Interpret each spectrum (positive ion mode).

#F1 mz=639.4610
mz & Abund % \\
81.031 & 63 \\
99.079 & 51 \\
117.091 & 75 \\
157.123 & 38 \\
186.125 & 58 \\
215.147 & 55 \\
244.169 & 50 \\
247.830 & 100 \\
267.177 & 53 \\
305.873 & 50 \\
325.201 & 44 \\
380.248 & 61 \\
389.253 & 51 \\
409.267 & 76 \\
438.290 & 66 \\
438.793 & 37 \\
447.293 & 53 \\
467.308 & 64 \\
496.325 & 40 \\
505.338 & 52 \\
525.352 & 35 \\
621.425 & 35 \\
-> No annotation. RT 9.8 min.

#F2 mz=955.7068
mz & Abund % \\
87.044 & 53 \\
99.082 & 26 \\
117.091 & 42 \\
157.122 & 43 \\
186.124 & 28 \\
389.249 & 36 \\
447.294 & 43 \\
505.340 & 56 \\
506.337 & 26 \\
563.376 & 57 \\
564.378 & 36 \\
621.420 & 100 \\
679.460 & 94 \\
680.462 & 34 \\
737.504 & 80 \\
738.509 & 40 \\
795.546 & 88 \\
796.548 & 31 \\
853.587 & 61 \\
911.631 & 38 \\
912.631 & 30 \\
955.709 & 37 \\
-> By mass alone: 157.122 C9H17O2+, 87.044 C4H7O2+. RT 9.8 min.

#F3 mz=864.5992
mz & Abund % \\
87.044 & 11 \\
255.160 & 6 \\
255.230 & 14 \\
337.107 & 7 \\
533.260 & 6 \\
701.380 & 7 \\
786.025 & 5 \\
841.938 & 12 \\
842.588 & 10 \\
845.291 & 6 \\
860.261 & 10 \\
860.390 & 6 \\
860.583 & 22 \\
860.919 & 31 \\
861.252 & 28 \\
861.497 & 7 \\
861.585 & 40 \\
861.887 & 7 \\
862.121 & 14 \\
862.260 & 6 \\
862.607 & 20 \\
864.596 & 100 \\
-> By mass alone: 87.044 C4H7O2+. RT 9.8 min.

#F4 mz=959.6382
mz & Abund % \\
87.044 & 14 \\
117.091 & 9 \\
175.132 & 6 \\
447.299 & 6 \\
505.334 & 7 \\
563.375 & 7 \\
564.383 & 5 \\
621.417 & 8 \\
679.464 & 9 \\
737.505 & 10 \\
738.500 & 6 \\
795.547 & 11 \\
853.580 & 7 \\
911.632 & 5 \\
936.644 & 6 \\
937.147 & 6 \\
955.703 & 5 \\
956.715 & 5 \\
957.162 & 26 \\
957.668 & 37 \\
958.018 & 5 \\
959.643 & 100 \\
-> Mass differences fit CH4S to 911.632. By mass alone: 117.091 C6H13O2+, 87.044 C4H7O2+. RT 9.8 min.

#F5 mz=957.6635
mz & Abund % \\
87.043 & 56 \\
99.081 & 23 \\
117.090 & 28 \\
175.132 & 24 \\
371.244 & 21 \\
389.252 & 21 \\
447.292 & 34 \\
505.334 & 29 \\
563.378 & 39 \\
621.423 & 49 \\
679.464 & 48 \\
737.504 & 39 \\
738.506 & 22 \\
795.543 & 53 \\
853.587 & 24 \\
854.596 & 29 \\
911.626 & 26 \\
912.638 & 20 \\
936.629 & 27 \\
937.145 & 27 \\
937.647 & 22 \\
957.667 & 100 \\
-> Mass differences fit CH3NO to 912.638. By mass alone: 87.043 C4H7O2+. RT 9.8 min.

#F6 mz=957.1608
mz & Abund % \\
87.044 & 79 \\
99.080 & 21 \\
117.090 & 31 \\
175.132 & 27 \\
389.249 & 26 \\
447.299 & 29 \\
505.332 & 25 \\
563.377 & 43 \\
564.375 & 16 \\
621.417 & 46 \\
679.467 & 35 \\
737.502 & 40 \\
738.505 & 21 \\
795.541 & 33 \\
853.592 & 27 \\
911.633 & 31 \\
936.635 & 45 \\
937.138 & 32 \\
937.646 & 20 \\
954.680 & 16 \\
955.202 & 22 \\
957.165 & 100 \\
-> By mass alone: 117.090 C6H13O2+, 99.080 C6H11O+, 87.044 C4H7O2+. RT 9.9 min.

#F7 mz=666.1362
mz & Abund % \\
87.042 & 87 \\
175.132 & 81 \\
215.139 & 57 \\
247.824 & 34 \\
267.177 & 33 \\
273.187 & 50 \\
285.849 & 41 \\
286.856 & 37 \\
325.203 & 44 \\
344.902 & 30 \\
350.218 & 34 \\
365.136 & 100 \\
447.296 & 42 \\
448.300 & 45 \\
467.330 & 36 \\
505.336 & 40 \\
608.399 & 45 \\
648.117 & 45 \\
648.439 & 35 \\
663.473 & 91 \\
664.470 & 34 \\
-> Reads as inorganic or metal-containing ion. This scan alone may not settle the call. RT 9.9 min.

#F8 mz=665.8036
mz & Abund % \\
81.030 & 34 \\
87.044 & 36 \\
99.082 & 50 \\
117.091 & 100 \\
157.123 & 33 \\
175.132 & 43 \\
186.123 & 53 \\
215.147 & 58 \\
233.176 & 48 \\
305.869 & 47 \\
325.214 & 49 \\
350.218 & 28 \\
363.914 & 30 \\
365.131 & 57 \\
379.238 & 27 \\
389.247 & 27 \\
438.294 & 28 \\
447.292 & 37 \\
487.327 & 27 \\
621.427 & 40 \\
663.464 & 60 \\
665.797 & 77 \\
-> Reads as inorganic or metal-containing ion. This scan alone may not settle the call. RT 9.9 min.

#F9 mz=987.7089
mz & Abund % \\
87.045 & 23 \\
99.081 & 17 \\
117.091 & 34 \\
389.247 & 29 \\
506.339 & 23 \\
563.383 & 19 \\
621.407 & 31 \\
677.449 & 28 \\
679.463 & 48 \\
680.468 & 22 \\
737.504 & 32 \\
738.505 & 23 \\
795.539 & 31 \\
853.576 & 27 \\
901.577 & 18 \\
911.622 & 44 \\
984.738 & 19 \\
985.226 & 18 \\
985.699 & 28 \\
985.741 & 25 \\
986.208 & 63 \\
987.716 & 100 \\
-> By mass alone: 99.081 C6H11O+. RT 9.9 min.

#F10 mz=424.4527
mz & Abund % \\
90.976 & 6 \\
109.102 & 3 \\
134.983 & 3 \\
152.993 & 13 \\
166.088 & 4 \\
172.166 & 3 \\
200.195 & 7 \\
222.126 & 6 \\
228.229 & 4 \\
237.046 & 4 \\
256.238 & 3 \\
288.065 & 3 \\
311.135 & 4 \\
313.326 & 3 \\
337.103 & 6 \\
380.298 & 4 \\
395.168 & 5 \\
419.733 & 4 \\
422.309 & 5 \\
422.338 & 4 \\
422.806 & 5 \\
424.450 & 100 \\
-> Best ion formula, uncertain: C28H58NO+. This scan alone may not settle the call. RT 9.9 min.

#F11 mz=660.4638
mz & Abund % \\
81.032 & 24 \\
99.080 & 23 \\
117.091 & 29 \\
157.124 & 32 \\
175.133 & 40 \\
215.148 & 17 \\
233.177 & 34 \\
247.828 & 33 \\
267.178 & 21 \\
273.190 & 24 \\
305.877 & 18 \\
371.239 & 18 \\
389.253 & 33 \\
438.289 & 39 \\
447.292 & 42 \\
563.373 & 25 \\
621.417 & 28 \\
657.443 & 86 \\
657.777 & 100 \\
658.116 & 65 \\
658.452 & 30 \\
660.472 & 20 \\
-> By mass alone: 117.091 C6H13O2+, 99.080 C6H11O+. RT 9.9 min.

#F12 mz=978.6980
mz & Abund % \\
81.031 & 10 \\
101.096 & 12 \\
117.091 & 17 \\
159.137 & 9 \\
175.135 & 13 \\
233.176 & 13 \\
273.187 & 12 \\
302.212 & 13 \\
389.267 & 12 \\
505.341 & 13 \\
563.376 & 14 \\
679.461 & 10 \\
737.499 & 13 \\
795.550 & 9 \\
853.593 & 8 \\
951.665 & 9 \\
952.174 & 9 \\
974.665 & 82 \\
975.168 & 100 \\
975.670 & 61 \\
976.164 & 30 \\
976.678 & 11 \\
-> By mass alone: 159.137 C9H19O2+, 117.091 C6H13O2+, 101.096 C6H13O+. RT 9.9 min.

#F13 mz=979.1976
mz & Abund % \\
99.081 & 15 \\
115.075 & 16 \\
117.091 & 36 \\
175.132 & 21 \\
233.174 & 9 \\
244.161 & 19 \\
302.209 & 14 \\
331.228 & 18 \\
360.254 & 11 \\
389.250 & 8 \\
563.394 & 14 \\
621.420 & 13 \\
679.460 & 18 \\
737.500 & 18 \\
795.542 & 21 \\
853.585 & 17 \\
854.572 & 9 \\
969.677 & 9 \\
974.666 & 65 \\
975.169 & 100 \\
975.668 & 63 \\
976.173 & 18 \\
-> By mass alone: 115.075 C6H11O2+. RT 10.0 min.

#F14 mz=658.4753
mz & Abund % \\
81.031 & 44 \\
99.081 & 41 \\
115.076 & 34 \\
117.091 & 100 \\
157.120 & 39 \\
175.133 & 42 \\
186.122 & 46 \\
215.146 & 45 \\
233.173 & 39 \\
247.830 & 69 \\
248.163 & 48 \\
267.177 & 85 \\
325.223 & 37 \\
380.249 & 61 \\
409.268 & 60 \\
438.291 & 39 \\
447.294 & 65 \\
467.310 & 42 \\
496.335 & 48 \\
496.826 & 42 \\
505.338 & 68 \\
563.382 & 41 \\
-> By mass alone: 117.091 C6H13O2+. RT 10.0 min.

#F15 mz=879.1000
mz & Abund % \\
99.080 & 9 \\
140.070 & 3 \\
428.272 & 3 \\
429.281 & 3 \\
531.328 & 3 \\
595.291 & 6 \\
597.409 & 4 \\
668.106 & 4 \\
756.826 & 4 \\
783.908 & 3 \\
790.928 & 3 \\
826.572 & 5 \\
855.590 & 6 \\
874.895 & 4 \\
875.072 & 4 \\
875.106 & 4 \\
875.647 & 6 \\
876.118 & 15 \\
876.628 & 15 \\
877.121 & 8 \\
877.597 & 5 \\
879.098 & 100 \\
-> By mass alone: 140.070 C7H10NO2+, 99.080 C6H11O+. RT 10.0 min.

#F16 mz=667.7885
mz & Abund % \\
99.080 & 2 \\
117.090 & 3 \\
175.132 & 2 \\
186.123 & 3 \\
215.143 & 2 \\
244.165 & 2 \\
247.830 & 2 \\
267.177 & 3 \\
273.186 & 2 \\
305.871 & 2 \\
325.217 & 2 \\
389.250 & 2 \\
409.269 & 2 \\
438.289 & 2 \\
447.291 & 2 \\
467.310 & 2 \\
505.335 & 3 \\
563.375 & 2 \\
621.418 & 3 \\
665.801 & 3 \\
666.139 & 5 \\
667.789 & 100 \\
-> Reads as inorganic or metal-containing ion. This scan alone may not settle the call. RT 10.0 min.

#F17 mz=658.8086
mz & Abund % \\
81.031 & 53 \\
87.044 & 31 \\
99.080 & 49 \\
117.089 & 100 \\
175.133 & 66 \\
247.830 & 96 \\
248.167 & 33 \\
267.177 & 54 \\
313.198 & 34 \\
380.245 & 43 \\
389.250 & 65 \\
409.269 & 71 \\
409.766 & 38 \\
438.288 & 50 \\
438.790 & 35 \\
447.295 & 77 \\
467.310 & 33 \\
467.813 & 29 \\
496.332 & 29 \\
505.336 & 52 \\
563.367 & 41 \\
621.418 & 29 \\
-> By mass alone: 99.080 C6H11O+, 87.044 C4H7O2+. RT 10.0 min.

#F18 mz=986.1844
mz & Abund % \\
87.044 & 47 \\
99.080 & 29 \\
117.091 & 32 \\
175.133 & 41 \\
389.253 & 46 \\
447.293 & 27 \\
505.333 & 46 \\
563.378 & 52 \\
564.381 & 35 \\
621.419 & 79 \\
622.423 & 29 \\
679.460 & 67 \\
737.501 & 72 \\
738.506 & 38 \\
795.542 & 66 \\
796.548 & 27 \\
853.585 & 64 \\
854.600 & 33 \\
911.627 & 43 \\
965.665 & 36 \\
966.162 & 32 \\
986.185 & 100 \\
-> By mass alone: 117.091 C6H13O2+, 99.080 C6H11O+, 87.044 C4H7O2+. RT 10.0 min.

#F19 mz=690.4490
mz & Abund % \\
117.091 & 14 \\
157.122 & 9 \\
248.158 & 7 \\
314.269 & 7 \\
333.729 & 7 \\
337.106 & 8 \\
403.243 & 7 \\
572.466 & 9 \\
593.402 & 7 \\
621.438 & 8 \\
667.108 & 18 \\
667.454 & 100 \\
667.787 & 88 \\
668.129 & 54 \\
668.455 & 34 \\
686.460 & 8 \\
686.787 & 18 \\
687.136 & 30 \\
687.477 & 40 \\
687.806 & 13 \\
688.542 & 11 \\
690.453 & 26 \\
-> By mass alone: 157.122 C9H17O2+, 117.091 C6H13O2+. RT 10.0 min.

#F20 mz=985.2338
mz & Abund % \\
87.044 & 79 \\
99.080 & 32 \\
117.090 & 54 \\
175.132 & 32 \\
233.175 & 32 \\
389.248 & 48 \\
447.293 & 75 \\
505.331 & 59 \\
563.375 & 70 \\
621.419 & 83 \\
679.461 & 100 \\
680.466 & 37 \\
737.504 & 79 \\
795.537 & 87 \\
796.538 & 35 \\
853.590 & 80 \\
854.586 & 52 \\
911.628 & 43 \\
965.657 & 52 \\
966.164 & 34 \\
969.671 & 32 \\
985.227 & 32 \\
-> By mass alone: 99.080 C6H11O+, 87.044 C4H7O2+. RT 10.0 min.

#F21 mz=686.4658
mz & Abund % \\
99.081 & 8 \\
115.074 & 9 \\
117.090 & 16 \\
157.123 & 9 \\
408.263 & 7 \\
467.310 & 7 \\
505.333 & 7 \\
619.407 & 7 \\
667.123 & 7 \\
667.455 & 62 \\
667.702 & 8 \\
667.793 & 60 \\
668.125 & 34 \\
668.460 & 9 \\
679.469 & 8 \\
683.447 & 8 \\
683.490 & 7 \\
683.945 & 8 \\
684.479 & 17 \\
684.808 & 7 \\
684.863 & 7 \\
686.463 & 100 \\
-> By mass alone: 117.090 C6H13O2+, 99.081 C6H11O+. RT 10.1 min.

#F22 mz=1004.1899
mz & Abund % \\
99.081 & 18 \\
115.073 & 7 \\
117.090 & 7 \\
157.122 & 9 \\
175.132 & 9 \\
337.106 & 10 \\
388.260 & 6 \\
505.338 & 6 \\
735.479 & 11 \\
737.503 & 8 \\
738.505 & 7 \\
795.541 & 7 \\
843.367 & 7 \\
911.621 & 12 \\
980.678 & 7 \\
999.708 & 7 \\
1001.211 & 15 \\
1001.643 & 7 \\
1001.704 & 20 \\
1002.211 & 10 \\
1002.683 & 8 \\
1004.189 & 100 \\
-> By mass alone: 157.122 C9H17O2+, 117.090 C6H13O2+. RT 10.1 min.

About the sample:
Source: Homo sapiens
Instrument: maXis
Run details: material: feces
Project: Danone fermentation study
